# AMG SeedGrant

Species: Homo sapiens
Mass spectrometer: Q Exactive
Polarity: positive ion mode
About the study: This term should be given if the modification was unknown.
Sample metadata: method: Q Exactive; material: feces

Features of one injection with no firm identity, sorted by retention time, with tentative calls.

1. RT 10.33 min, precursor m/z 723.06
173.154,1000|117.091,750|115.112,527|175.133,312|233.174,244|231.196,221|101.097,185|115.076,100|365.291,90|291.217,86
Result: By mass alone: 117.091 C6H13O2+, 115.112 C7H15O+, 115.076 C6H11O2+, 101.097 C6H13O+. No confident formula. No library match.

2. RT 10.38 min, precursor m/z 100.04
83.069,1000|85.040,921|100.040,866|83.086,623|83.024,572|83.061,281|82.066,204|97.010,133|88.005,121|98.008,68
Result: No confident formula. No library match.

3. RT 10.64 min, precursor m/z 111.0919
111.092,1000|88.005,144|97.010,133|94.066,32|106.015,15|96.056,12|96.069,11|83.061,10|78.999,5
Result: By mass alone: 94.066 C6H8N+, 83.061 C4H7N2+. No confident formula. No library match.

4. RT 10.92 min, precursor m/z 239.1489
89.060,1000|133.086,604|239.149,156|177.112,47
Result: By mass alone: 89.060 C4H9O2+. Possible markers: 89.060 (polyethylene glycol unit). No confident formula. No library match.

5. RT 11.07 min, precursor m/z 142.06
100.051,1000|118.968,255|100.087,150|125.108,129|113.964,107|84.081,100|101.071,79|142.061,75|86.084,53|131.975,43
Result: No confident formula. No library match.

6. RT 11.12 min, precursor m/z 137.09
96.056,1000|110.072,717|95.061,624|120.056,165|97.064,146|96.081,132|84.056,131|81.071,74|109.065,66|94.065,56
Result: Ion C7H10N3+, likely [M+H]+ of C7H9N3; structure open. What was isolated is the M+1 isotope of that ion.

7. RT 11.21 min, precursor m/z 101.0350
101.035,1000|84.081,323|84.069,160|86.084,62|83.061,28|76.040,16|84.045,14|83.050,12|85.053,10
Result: No confident formula. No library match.

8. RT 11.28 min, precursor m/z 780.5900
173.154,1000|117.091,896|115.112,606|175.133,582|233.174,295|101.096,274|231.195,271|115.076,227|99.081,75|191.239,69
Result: By mass alone: 117.091 C6H13O2+, 115.112 C7H15O+, 115.076 C6H11O2+, 101.096 C6H13O+, 99.081 C6H11O+. No confident formula. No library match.

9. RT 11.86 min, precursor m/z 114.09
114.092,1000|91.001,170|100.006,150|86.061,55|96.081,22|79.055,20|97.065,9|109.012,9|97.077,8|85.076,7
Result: By mass alone: 97.065 C6H9O+, 96.081 C6H10N+, 86.061 C4H8NO+. No confident formula. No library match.

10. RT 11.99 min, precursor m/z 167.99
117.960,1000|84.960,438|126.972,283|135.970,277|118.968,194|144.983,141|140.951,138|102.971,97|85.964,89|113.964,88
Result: Reads as inorganic or metal-containing ion.

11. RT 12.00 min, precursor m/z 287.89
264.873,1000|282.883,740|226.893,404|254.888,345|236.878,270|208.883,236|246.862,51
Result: Reads as inorganic or metal-containing ion.

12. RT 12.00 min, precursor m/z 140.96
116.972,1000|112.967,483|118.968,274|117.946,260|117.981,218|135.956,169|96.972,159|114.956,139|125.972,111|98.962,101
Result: Reads as inorganic or metal-containing ion.
